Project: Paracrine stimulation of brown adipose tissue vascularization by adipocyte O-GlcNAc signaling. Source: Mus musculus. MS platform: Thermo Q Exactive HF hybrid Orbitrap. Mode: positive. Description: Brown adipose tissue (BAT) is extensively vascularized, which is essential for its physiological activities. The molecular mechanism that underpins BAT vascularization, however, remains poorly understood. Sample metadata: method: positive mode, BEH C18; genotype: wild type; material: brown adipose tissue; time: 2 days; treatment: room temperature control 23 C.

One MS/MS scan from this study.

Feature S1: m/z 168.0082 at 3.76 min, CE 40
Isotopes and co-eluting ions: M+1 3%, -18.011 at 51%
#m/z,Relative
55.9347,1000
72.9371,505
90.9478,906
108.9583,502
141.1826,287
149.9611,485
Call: Reads as inorganic or metal-containing ion.
